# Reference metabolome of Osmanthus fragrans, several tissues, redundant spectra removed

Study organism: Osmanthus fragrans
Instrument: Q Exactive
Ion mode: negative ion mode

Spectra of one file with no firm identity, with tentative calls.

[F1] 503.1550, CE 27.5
161.024 : 999 (C9H5O3-)
503.155 : 662 (C25H27O11- precursor)
133.029 : 385 (C8H5O2-)
145.029 : 156 (C9H5O2-)
135.045 : 117 (C8H7O2-)
119.050 : 76 (C8H7O-)
163.040 : 70 (C9H7O3-)
59.014 : 67 (C2H3O2-)
179.035 : 58 (C9H7O4-)
117.035 : 50 (C8H5O-)
Best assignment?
[M-H]- of C25H28O11; a weak lead is Khainaoside c, COc1cc(C=CCO)ccc1OC1OC(COC(=O)C=Cc2ccc(O)c(O)c2)C(O)C(O)C1O or something close to it. Likely class: Organooxygen compounds.

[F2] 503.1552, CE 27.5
161.024 : 999 (C9H5O3-)
503.155 : 664 (C25H27O11- precursor)
323.077 : 479
133.029 : 362 (C8H5O2-)
135.045 : 277 (C8H7O2-)
146.037 : 196 (C9H6O2-•)
179.035 : 177 (C9H7O4-)
164.048 : 124 (C9H8O3-•)
179.071 : 123 (C10H11O3-)
161.060 : 58
221.045 : 58 (C11H9O5-)
Best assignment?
[M-H]- of C25H28O11; a weak lead is Khainaoside c, COc1cc(C=CCO)ccc1OC1OC(COC(=O)C=Cc2ccc(O)c(O)c2)C(O)C(O)C1O or something close to it. Likely class: Organooxygen compounds.

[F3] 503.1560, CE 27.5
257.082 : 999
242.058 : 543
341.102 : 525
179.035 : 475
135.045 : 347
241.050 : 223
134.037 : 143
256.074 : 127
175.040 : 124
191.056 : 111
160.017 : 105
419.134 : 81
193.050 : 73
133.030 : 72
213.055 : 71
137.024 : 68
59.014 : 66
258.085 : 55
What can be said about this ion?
Likely formula C25H28O11 ([M-H]-, ion C25H27O11-).

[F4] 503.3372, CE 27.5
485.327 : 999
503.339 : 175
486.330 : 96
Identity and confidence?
Ion formula C30H47O6-; adduct and structure open.

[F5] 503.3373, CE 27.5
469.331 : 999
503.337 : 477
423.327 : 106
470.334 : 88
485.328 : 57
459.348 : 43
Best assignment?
Ion formula C30H47O6-; adduct and structure open.

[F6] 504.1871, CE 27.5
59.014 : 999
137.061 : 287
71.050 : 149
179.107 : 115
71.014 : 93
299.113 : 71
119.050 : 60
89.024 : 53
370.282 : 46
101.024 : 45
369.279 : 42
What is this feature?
Small ions: 119.050 C8H7O-, 89.024 C3H5O3-, 71.050 C4H7O-, 71.014 C3H3O2-, 59.014 C2H3O2-. No formula scored well. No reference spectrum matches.

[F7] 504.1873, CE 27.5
59.014 : 999 (C2H3O2-)
102.056 : 498 (C4H8NO2-)
504.187 : 392 (C25H30NO10- precursor)
122.025 : 325 (C6H4NO2-)
178.051 : 247 (C9H8NO3-)
61.988 : 130
162.056 : 120 (C9H8NO2-)
164.071 : 117 (C9H10NO2-)
444.166 : 97
222.077 : 94
324.107 : 92
89.024 : 91 (C3H5O3-)
71.014 : 89 (C3H3O2-)
137.061 : 86 (C8H9O2-)
206.045 : 83 (C10H8NO4-)
384.130 : 69 (C17H22NO9-)
101.024 : 67 (C4H5O3-)
326.102 : 65
What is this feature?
Ion formula probably C25H30NO10-.

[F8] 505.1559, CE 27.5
161.024 : 999 (C9H5O3-)
505.156 : 808 (C21H29O14- precursor)
133.029 : 271 (C8H5O2-)
135.045 : 177 (C8H7O2-)
179.035 : 148 (C9H7O4-)
96.960 : 96
59.014 : 80 (C2H3O2-)
71.014 : 65 (C3H3O2-)
89.024 : 57 (C3H5O3-)
101.024 : 56 (C4H5O3-)
Which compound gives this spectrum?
[M-H]- of C21H30O14; a weak lead is hebitol II, O=C(C=Cc1ccc(O)c(O)c1)OCC1OC(OCC(O)C(O)C(O)C(O)CO)C(O)C(O)C1O or something close to it. Likely class: Fatty Acyls.
Ranked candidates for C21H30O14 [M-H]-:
- 0.39 hebitol II, O=C(C=Cc1ccc(O)c(O)c1)OCC1OC(OCC(O)C(O)C(O)C(O)CO)C(O)C(O)C1O
- 0.61 not listed

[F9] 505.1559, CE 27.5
151.040 : 999 (C8H7O3-)
89.024 : 975 (C3H5O3-)
71.014 : 939 (C3H3O2-)
59.014 : 776 (C2H3O2-)
293.087 : 772
125.024 : 370 (C6H5O3-)
149.045 : 363 (C5H9O5-)
101.024 : 268 (C4H5O3-)
131.035 : 244 (C5H7O4-)
113.024 : 169 (C5H5O3-)
191.056 : 148 (C7H11O6-)
121.030 : 147 (C7H5O2-)
96.960 : 138
137.024 : 135 (C7H5O3-)
93.034 : 134 (C6H5O-)
233.065 : 133
85.029 : 117 (C4H5O2-)
91.019 : 105
Annotation?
Likely Gaultherin, COC(=O)c1ccccc1OC1OC(COC2OCC(O)C(O)C2O)C(O)C(O)C1O or a close isomer (C19H26O12, [M+CH3COO]-).
Ranked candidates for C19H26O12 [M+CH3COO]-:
- 0.39 Gaultherin, COC(=O)c1ccccc1OC1OC(COC2OCC(O)C(O)C2O)C(O)C(O)C1O
- 0.61 not listed

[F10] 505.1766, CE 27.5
191.056 : 999 (C7H11O6-)
113.024 : 171 (C5H5O3-)
85.029 : 169 (C4H5O2-)
505.177 : 142 (C18H33O16- precursor)
71.014 : 114 (C3H3O2-)
163.061 : 113 (C6H11O5-)
179.056 : 88 (C6H11O6-)
59.014 : 86 (C2H3O2-)
89.024 : 59 (C3H5O3-)
323.098 : 56
161.045 : 46 (C6H9O5-)
87.009 : 43 (C3H3O3-)
192.060 : 40
Annotation?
Ion formula probably C18H33O16-.

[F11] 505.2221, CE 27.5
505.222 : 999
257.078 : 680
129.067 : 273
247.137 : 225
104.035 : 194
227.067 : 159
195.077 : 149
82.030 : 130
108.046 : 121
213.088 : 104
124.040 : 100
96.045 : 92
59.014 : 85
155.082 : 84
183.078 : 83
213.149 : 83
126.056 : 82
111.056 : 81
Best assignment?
Small ions: 129.067 C5H9N2O2-, 126.056 C6H8NO2-, 111.056 C5H7N2O-, 108.046 C6H6NO-, 104.035 C3H6NO3-, 96.045 C5H6NO-, 82.030 C4H4NO-, 59.014 C2H3O2-. No formula scored well. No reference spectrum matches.

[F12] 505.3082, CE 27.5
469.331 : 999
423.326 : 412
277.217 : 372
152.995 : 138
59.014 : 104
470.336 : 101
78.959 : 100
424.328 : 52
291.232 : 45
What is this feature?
Likely formula C30H46O4 ([M+Cl]-, ion C30H46ClO4-).

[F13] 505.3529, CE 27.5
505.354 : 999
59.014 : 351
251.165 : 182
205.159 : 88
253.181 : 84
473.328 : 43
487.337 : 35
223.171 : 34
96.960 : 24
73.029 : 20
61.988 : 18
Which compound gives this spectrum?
Losses from the precursor: CH4O to 473.328. Small ions: 73.029 C3H5O2-, 59.014 C2H3O2-. No formula scored well. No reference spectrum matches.

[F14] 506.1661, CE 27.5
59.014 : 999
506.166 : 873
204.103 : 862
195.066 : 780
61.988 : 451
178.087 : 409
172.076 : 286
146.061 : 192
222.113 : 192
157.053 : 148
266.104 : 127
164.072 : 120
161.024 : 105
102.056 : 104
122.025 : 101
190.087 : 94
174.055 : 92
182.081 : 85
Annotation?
Small ions: 102.056 C4H8NO2-, 59.014 C2H3O2-. No formula scored well. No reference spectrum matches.

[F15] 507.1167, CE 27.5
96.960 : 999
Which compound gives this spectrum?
Formula candidates: C25H23N4O4S2- (87% of fragment height); C20H27O13S- (87% of fragment height). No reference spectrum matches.
